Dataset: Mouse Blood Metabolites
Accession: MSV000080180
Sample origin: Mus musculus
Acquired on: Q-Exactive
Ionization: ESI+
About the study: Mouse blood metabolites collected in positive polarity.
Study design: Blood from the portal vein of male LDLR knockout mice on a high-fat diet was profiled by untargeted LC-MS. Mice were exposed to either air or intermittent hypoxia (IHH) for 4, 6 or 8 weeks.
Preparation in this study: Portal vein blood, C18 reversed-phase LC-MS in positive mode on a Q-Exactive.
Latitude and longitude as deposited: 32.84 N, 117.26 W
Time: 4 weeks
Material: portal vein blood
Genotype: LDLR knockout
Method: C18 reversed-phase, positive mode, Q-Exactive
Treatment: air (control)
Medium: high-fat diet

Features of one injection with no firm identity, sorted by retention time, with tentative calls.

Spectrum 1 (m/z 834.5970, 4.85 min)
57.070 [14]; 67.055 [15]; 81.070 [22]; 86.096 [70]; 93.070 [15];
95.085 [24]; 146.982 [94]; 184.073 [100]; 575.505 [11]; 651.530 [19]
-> Ion formula probably C46H86NNaO8P+. Class: Glycerophospholipids. A better scan would help confirm this.
Fragment ions: 146.982 C2H5NaO4P+; 95.085 C7H11+; 93.070 C7H9+; 86.096 C5H12N+; 81.070 C6H9+; 67.055 C5H7+; 57.070 C4H9+

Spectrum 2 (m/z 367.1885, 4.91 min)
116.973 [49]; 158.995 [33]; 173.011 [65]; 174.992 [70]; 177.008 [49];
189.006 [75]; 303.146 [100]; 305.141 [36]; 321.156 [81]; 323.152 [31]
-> No formula scored well. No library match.

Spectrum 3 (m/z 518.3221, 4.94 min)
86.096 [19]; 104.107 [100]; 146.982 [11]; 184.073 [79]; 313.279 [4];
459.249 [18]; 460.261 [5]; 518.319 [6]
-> Likely the lipid LPC 16:0 (C24H50NO7P, [M+Na]+). This ion alone may not settle the call.
Fragment ions: 518.319 C24H50NNaO7P+ (precursor); 459.249 C21H41NaO7P+ loss of C3H9N; 146.982 C2H5NaO4P+; 104.107 C5H14NO+; 86.096 C5H12N+

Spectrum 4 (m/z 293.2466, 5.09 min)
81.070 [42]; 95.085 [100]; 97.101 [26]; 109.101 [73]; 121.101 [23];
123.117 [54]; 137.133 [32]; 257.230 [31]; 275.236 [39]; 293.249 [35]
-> Likely formula C19H32O2 ([M+H]+, ion C19H33O2+). Class: Fatty Acyls.
Fragment ions: 293.249 C19H33O2+ (precursor); 275.236 C19H31O+ loss of H2O; 137.133 C10H17+; 123.117 C9H15+; 121.101 C9H13+; 109.101 C8H13+; 97.101 C7H13+; 95.085 C7H11+; 81.070 C6H9+

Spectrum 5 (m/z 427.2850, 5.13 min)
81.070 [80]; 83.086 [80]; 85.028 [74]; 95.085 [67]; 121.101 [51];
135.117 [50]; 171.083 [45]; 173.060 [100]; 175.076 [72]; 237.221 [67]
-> Fragments with one fitting formula: 135.117 C10H15+, 121.101 C9H13+, 95.085 C7H11+, 85.028 C4H5O2+, 83.086 C6H11+, 81.070 C6H9+. No formula scored well. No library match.

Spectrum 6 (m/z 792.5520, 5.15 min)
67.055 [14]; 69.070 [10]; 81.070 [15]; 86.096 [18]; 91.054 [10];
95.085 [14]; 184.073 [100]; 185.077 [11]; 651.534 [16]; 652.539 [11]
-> Ion formula probably C45H79NO8P+. Class: Glycerophospholipids.
Fragment ions: 651.534 C43H71O4+; 184.073 C5H15NO4P+; 95.085 C7H11+; 91.054 C7H7+; 86.096 C5H12N+; 81.070 C6H9+; 69.070 C5H9+; 67.055 C5H7+

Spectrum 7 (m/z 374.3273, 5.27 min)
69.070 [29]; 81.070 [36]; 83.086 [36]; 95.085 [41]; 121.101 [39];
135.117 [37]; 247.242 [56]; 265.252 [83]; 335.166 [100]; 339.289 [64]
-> Composition C21H44NO4+; not identified further. Class: Glycerolipids.
Fragment ions: 339.289 C21H39O3+ loss of H2O + NH3; 265.252 C18H33O+; 247.242 C18H31+; 135.117 C10H15+; 121.101 C9H13+; 95.085 C7H11+; 83.086 C6H11+; 81.070 C6H9+; 69.070 C5H9+

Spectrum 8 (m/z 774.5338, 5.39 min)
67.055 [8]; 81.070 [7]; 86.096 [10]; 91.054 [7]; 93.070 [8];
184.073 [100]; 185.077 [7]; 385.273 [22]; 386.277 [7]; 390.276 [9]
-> Fragments with one fitting formula: 93.070 C7H9+, 91.054 C7H7+, 86.096 C5H12N+, 81.070 C6H9+, 67.055 C5H7+. No formula scored well. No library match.

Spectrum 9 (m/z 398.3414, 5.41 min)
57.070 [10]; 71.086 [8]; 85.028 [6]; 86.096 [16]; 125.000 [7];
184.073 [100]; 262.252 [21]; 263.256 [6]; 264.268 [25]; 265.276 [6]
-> Fragments with one fitting formula: 86.096 C5H12N+, 85.028 C4H5O2+, 71.086 C5H11+, 57.070 C4H9+. No formula scored well. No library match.

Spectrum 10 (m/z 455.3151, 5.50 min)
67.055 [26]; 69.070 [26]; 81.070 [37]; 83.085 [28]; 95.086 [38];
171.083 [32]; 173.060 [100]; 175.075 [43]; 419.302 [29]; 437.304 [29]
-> Losses from the precursor: H2O to 437.304. Fragments with one fitting formula: 95.086 C7H11+, 83.085 C6H11+, 81.070 C6H9+, 69.070 C5H9+, 67.055 C5H7+. No formula scored well. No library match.

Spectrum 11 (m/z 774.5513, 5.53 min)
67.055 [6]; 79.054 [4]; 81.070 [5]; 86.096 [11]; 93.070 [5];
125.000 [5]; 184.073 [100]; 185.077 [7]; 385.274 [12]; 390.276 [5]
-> Fragments with one fitting formula: 86.096 C5H12N+, 67.055 C5H7+. No formula scored well. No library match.

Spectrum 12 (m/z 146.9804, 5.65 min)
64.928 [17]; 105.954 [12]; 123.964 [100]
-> Reads as magnesium adduct ion (MgC2H4N2O2Cl+).

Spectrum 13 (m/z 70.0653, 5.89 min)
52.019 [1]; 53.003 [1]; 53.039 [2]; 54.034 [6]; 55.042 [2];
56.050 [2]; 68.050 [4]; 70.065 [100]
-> Likely formula C4H7N ([M+H]+, ion C4H8N+).
Fragment ions: 70.065 C4H8N+ (precursor); 56.050 C3H6N+ loss of CH2; 54.034 C3H4N+ loss of CH4; 53.039 C4H5+ loss of NH3
Candidates for C4H7N [M+H]+, with the chance of each: 0.15 1-Pyrroline, C1=NCCC1; 0.04 2-methylcyclopropan-1-imine, CC1CC1=N; 0.81 not listed

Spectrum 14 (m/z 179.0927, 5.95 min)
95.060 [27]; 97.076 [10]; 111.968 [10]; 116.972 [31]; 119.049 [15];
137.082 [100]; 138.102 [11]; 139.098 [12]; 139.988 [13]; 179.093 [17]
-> Likely formula C8H10N4O ([M+H]+, ion C8H11N4O+).
Fragment ions: 179.093 C8H11N4O+ (precursor); 137.082 C6H9N4+ loss of C2H2O; 97.076 C5H9N2+ loss of C3H2N2O; 95.060 C5H7N2+ loss of C3H4N2O

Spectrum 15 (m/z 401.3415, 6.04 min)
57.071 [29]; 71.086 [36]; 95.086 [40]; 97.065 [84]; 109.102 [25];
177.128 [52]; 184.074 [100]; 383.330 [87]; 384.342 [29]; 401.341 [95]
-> Losses from the precursor: H2O to 383.330. Fragments with one fitting formula: 95.086 C7H11+, 71.086 C5H11+, 57.071 C4H9+. No formula scored well. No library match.

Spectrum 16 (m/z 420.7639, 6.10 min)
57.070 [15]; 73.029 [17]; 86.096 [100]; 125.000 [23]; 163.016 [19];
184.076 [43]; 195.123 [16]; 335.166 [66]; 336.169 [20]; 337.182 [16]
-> Fragments with one fitting formula: 86.096 C5H12N+, 73.029 C3H5O2+, 57.070 C4H9+. No formula scored well. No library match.

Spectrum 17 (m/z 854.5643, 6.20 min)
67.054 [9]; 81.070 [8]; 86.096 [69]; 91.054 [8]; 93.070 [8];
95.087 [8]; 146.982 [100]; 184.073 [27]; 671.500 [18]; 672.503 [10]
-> Likely formula C48H82NO8P ([M+Na]+, ion C48H82NNaO8P+). Class: Glycerophospholipids.
Fragment ions: 146.982 C2H5NaO4P+; 95.087 C7H11+; 93.070 C7H9+; 91.054 C7H7+; 86.096 C5H12N+; 81.070 C6H9+; 67.054 C5H7+

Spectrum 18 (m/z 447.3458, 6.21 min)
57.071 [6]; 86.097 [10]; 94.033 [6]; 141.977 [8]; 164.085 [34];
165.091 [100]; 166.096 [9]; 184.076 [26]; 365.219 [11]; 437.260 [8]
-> Ion formula probably C28H47O4+. A better scan would help confirm this.
Fragment ions: 165.091 C10H13O2+; 57.071 C4H9+

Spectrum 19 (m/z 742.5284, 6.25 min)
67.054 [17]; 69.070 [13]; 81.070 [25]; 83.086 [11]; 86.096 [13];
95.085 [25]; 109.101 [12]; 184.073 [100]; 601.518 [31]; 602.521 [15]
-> Fragments with one fitting formula: 109.101 C8H13+, 95.085 C7H11+, 86.096 C5H12N+, 83.086 C6H11+, 81.070 C6H9+, 69.070 C5H9+, 67.054 C5H7+. No formula scored well. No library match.

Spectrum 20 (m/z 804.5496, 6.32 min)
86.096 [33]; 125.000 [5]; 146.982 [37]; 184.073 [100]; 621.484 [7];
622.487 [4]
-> Ion formula probably C44H80NNaO8P+. Class: Glycerophospholipids.
Fragment ions: 146.982 C2H5NaO4P+; 86.096 C5H12N+

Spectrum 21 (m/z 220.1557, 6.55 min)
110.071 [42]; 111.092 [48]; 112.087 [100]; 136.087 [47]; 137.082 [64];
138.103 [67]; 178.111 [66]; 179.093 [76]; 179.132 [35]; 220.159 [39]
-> Ion formula probably C11H18N5+.
Fragment ions: 138.103 C7H12N3+ loss of C4H6N2; 137.082 C6H9N4+ loss of C5H9N; 136.087 C7H10N3+ loss of C4H8N2; 112.087 C5H10N3+; 111.092 C6H11N2+; 110.071 C5H8N3+

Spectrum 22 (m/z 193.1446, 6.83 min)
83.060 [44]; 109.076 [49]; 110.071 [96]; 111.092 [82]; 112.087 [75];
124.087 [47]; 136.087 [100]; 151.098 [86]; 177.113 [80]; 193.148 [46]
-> Ion formula probably C10H17N4+. The call may need more than this one scan.
Fragment ions: 151.098 C7H11N4+ loss of C3H6; 136.087 C7H10N3+ loss of C3H7N; 124.087 C6H10N3+ loss of C4H7N; 112.087 C5H10N3+ loss of C5H7N; 111.092 C6H11N2+ loss of C4H6N2; 110.071 C5H8N3+ loss of C5H9N; 109.076 C6H9N2+ loss of C4H8N2; 83.060 C4H7N2+

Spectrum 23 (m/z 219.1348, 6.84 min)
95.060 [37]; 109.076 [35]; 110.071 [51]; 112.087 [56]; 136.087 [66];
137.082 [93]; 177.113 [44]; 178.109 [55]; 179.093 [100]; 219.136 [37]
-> Composition C10H15N6+; not identified further.
Fragment ions: 219.136 C10H15N6+ (precursor); 178.109 C8H12N5+ loss of C2H3N; 137.082 C6H9N4+ loss of C4H6N2; 136.087 C7H10N3+ loss of C3H5N3; 112.087 C5H10N3+; 110.071 C5H8N3+; 109.076 C6H9N2+; 95.060 C5H7N2+

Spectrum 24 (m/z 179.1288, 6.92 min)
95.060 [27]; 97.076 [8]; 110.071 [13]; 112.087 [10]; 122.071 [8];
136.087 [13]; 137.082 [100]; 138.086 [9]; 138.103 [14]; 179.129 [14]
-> Likely formula C9H14N4 ([M+H]+, ion C9H15N4+).
Fragment ions: 179.129 C9H15N4+ (precursor); 138.103 C7H12N3+ loss of C2H3N; 137.082 C6H9N4+ loss of C3H6; 136.087 C7H10N3+ loss of C2H5N; 122.071 C6H8N3+ loss of C3H7N; 112.087 C5H10N3+ loss of C4H5N; 110.071 C5H8N3+ loss of C4H7N; 97.076 C5H9N2+ loss of C4H6N2; 95.060 C5H7N2+ loss of C4H8N2

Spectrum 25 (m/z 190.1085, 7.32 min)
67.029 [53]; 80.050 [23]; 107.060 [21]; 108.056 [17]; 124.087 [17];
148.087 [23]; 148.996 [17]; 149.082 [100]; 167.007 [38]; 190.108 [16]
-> Ion formula probably C9H12N5+.
Fragment ions: 190.108 C9H12N5+ (precursor); 149.082 C7H9N4+ loss of C2H3N; 148.087 C8H10N3+ loss of CH2N2; 124.087 C6H10N3+ loss of C3H2N2; 108.056 C5H6N3+ loss of C4H6N2; 107.060 C6H7N2+ loss of C3H5N3; 80.050 C5H6N+; 67.029 C3H3N2+

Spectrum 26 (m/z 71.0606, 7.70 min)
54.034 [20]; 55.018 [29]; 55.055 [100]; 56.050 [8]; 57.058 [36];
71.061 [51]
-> Likely formula C3H6N2 ([M+H]+, ion C3H7N2+).

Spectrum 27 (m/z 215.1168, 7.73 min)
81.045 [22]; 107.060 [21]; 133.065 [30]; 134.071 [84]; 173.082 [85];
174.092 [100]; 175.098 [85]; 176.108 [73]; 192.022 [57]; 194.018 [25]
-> Fragments with one fitting formula: 81.045 C4H5N2+. Candidate ion formulas, none certain: C13H15N2O+ (score 0.29, explains 74%). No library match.

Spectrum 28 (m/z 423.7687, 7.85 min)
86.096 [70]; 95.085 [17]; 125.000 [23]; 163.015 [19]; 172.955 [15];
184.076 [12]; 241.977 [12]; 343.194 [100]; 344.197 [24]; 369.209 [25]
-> Fragments with one fitting formula: 95.085 C7H11+, 86.096 C5H12N+. No formula scored well. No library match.

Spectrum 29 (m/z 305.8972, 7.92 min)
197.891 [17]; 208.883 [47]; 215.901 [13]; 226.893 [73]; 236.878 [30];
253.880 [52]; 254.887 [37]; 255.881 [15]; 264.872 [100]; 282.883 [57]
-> Likely inorganic or metal-containing ion.

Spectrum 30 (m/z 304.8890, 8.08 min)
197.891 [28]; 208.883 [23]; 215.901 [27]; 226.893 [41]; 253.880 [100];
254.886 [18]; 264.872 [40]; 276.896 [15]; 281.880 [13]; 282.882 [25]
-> Likely inorganic or metal-containing ion.
